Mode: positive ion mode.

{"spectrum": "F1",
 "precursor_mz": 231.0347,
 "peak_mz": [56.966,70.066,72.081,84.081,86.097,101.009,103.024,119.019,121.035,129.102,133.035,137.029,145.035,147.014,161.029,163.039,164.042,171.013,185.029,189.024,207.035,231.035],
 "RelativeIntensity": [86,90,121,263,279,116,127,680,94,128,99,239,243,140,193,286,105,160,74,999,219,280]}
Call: Mass differences fit C2H2O to 189.024, C2H4O2 to 171.013, C3H2O3 to 145.035. Collision energy 27.5.

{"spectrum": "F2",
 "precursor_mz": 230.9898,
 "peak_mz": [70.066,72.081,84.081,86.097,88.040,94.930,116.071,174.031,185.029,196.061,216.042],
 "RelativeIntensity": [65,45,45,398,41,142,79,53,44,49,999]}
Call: No annotation. Collision energy 27.5.

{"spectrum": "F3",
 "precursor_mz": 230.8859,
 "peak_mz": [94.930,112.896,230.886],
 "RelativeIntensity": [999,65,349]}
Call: Reads as inorganic or metal-containing ion. Collision energy 27.5.

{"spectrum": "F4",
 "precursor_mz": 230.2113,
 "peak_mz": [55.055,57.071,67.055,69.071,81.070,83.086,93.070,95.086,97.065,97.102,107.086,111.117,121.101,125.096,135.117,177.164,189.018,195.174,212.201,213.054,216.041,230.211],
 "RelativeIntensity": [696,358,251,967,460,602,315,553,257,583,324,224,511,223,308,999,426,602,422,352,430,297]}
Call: Ion C13H28NO2+, likely [M+H]+ of C13H27NO2; structure open. Class: Fatty Acyls. Collision energy 27.5.
Annotated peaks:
- 230.211 precursor
- 212.201 C13H26NO+ (H2O lost)
- 195.174 C13H23O+ (H2O + NH3 lost)
- 177.164 C13H21+ (2 H2O + NH3 lost)
- 135.117 C10H15+ (C3H13NO2 lost)
- 125.096 C8H13O+
- 121.101 C9H13+
- 111.117 C8H15+
- 107.086 C8H11+
- 97.102 C7H13+
- 97.065 C6H9O+
- 95.086 C7H11+
- 93.070 C7H9+
- 83.086 C6H11+
- 81.070 C6H9+
- 69.071 C5H9+
- 67.055 C5H7+
- 57.071 C4H9+
- 55.055 C4H7+
Chance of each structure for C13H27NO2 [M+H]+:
- NC(=O)CCCCCCCCCCCCO (in silico) (7%)
- 13-amino-tridecanoic acid, NCCCCCCCCCCCCC(=O)O (5%)
- 12-aminotridecanoic acid, CC(N)CCCCCCCCCCC(=O)O (5%)
- something else (83%)

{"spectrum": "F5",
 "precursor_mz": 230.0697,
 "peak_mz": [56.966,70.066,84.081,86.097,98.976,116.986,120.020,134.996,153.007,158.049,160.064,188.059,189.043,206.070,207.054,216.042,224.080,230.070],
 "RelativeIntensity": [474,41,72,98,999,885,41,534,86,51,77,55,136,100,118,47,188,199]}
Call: Likely calcium adduct ion: CaC8H16NO4+. Collision energy 27.5.

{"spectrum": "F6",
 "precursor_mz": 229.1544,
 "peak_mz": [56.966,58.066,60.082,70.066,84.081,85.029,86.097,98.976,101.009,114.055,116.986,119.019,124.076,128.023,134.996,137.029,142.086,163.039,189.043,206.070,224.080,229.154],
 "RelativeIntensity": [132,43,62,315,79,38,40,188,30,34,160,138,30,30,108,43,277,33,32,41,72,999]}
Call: Ion formula C11H21N2O3+; adduct and structure open. Collision energy 27.5.

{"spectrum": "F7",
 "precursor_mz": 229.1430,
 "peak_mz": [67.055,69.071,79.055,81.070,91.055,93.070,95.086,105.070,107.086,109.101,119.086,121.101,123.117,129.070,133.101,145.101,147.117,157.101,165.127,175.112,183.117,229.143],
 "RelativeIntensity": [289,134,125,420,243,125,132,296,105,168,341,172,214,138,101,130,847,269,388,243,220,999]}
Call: Likely the lipid FA 12:2;O2 (C12H20O4, [M+H]+). Collision energy 27.5.
Annotated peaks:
- 229.143 precursor
- 175.112 C12H15O+ (3 H2O lost)
- 165.127 C11H17O+ (CH2O2 + H2O lost)
- 157.101 C12H13+ (H8O4 lost)
- 147.117 C11H15+ (CH6O4 lost)
- 145.101 C11H13+ (CH8O4 lost)
- 133.101 C10H13+ (C2H8O4 lost)
- 129.070 C10H9+
- 123.117 C9H15+
- 121.101 C9H13+
- 119.086 C9H11+
- 109.101 C8H13+
- 107.086 C8H11+
- 105.070 C8H9+
- 95.086 C7H11+
- 93.070 C7H9+
- 91.055 C7H7+
- 81.070 C6H9+
- 79.055 C6H7+
- 69.071 C5H9+
- 67.055 C5H7+

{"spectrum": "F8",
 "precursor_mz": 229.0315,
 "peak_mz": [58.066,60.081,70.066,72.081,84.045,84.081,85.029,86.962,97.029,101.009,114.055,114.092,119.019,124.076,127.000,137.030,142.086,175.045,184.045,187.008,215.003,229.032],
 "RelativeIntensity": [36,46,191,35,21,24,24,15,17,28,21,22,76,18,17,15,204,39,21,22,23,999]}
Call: Small ions: 97.029 C5H5O2+, 85.029 C4H5O2+. Collision energy 27.5.

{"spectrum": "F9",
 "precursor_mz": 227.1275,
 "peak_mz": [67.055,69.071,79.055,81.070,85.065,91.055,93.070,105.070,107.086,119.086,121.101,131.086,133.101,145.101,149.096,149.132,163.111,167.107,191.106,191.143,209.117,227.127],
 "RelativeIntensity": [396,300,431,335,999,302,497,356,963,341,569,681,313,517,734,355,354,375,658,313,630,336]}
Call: Mass differences fit H2O to 209.117, 2 H2O to 191.106, C2H4O2 to 167.107, CH2O2 + H2O to 163.111. Small ions: 149.132 C11H17+, 149.096 C10H13O+, 133.101 C10H13+, 121.101 C9H13+, 119.086 C9H11+, 107.086 C8H11+, 105.070 C8H9+, 93.070 C7H9+, 91.055 C7H7+, 85.065 C5H9O+, 81.070 C6H9+, 79.055 C6H7+, 69.071 C5H9+, 67.055 C5H7+. Possible markers: 91.055 (benzyl or tropylium). Collision energy 27.5.

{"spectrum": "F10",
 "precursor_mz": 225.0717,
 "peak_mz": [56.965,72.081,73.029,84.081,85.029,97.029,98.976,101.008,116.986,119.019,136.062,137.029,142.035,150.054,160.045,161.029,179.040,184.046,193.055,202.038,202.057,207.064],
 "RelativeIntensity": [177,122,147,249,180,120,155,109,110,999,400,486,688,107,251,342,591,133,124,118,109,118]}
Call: Small ions: 85.029 C4H5O2+, 73.029 C3H5O2+, 72.081 C4H10N+. Collision energy 27.5.

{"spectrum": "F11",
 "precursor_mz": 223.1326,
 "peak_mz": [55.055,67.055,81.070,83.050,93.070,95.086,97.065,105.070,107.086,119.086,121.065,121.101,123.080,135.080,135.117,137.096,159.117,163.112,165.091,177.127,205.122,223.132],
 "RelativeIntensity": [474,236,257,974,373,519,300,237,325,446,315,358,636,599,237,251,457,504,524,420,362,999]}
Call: Mass differences fit H2O to 205.122, CH2O2 to 177.127, C2H4O2 to 163.112, CH2O2 + H2O to 159.117. Small ions: 159.117 C12H15+, 137.096 C9H13O+, 135.117 C10H15+, 123.080 C8H11O+, 121.101 C9H13+, 121.065 C8H9O+, 119.086 C9H11+, 107.086 C8H11+, 105.070 C8H9+, 97.065 C6H9O+, 95.086 C7H11+, 93.070 C7H9+, 83.050 C5H7O+, 81.070 C6H9+, 67.055 C5H7+. Collision energy 27.5.

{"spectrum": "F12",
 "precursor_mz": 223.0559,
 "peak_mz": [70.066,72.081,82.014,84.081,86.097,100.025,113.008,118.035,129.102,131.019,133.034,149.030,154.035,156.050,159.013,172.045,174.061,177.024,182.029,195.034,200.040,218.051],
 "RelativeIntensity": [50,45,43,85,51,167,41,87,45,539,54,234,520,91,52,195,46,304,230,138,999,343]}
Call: No confident match or formula. Collision energy 27.5.

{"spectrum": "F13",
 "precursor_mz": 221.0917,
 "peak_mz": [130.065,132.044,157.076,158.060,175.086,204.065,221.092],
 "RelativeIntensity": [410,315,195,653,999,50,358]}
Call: Tentatively Oxindolylalanine, NC(CC1C(=O)Nc2ccccc21)C(=O)O (C11H12N2O3, [M+H]+). Class: Indoles and derivatives. Collision energy 27.5.
Annotated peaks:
- 221.092 precursor
- 204.065 C11H10NO3+ (NH3 lost)
- 175.086 C10H11N2O+ (CH2O2 lost)
- 158.060 C10H8NO+ (CH5NO2 lost)
- 157.076 C10H9N2+ (CH2O2 + H2O lost)
- 132.044 C8H6NO+ (C3H7NO2 lost)
- 130.065 C9H8N+ (C2H5NO3 lost)
Chance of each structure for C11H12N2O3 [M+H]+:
- Oxindolylalanine, NC(CC1C(=O)Nc2ccccc21)C(=O)O (64%)
- O=C(O)C1CC2c3ccccc3NOC2N1 (4%)
- 2-(3-amino-2-oxo-3,4-dihydro-1H-quinolin-4-yl)acetic acid, NC1C(=O)Nc2ccccc2C1CC(=O)O (4%)
- O=C(O)C1CC2(O)c3ccccc3NC2N1 (3%)
- something else (25%)

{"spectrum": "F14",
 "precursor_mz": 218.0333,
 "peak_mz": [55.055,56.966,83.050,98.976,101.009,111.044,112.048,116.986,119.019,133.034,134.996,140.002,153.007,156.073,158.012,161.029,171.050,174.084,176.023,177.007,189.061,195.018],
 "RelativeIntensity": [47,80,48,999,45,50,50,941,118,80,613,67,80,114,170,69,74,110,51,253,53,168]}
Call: Likely calcium adduct ion: CaC6H12NO5+. Collision energy 27.5.

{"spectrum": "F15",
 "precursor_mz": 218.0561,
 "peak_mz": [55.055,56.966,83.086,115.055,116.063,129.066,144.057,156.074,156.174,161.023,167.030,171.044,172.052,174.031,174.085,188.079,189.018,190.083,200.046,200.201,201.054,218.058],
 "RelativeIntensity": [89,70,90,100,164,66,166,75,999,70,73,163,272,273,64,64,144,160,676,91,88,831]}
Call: Mass differences fit H2O to 200.046, CH2O2 to 172.052, C2H2O3 to 144.057. Small ions: 115.055 C9H7+, 55.055 C4H7+. Collision energy 27.5.

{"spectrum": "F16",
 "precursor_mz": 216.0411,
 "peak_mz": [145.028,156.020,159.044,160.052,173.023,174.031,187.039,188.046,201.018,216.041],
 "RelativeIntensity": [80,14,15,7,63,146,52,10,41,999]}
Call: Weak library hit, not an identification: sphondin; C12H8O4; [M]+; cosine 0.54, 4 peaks. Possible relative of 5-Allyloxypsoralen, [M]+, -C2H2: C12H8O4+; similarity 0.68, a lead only. Mass differences fit C2H2O to 174.031. Collision energy 27.5.

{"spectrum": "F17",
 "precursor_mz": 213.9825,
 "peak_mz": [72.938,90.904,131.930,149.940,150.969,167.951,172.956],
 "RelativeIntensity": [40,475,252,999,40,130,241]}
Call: Reads as inorganic or metal-containing ion. Collision energy 27.5.

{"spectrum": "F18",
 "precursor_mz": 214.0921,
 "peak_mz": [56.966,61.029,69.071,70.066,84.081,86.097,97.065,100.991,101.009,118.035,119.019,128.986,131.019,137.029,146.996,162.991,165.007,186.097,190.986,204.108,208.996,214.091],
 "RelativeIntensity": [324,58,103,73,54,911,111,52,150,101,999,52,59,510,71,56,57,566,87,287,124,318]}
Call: Mass differences fit CO to 186.097. Small ions: 86.097 C5H12N+, 70.066 C4H8N+, 69.071 C5H9+, 61.029 C2H5O2+. Possible markers: 86.097 (leucine or isoleucine immonium). Collision energy 27.5.

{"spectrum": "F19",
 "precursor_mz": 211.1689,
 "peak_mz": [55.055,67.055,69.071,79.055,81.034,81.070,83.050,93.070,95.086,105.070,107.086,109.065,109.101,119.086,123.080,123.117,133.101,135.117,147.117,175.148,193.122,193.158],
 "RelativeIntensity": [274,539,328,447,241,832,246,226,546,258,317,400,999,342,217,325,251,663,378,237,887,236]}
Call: Ion C13H23O2+, likely [M+H]+ of C13H22O2; structure open. Collision energy 27.5.
Annotated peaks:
- 193.158 C13H21O+ (H2O lost)
- 175.148 C13H19+ (2 H2O lost)
- 147.117 C11H15+ (C2H8O2 lost)
- 135.117 C10H15+ (C3H8O2 lost)
- 133.101 C10H13+ (C3H10O2 lost)
- 123.117 C9H15+ (C4H8O2 lost)
- 123.080 C8H11O+ (C5H12O lost)
- 109.101 C8H13+
- 109.065 C7H9O+
- 107.086 C8H11+
- 105.070 C8H9+
- 95.086 C7H11+
- 93.070 C7H9+
- 83.050 C5H7O+
- 81.070 C6H9+
- 81.034 C5H5O+
- 79.055 C6H7+
- 69.071 C5H9+
- 67.055 C5H7+
- 55.055 C4H7+

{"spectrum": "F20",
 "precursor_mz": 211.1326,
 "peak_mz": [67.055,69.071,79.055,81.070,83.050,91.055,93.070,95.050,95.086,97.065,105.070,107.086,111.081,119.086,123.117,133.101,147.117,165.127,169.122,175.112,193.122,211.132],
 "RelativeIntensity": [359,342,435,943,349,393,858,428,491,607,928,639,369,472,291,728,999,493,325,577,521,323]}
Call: A weak lead: FA 12:2;O2, C12H20O4, [M+H-H2O]+. Collision energy 27.5.
Annotated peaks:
- 211.132 precursor
- 193.122 C12H17O2+ (H2O lost)
- 175.112 C12H15O+ (2 H2O lost)
- 169.122 C10H17O2+ (C2H2O lost)
- 165.127 C11H17O+ (CH2O2 lost)
- 147.117 C11H15+ (CH2O2 + H2O lost)
- 133.101 C10H13+ (C2H6O3 lost)
- 123.117 C9H15+ (C3H4O3 lost)
- 119.086 C9H11+ (C3H8O3 lost)
- 111.081 C7H11O+
- 107.086 C8H11+
- 105.070 C8H9+
- 97.065 C6H9O+
- 95.086 C7H11+
- 95.050 C6H7O+
- 93.070 C7H9+
- 91.055 C7H7+
- 83.050 C5H7O+
- 81.070 C6H9+
- 79.055 C6H7+
- 69.071 C5H9+
- 67.055 C5H7+

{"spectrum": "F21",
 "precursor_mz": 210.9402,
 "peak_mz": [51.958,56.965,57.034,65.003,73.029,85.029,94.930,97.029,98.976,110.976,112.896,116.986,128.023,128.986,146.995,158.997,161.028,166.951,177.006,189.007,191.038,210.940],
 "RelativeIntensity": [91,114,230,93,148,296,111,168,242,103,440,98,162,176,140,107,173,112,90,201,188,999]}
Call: Mass differences fit CO2 to 166.951. Collision energy 27.5.

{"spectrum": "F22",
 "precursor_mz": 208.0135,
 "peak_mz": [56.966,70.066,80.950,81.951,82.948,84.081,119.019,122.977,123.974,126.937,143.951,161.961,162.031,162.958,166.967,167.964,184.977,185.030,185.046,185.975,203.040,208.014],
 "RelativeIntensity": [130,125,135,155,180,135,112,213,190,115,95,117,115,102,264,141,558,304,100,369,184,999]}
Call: Reads as inorganic or metal-containing ion. Collision energy 27.5.

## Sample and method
Source given for the study: Coriandrum sativum
Mass spectrometer: Q Exactive
Study: Reference metabolome of Coriandrum sativum, several tissues, redundant spectra removed
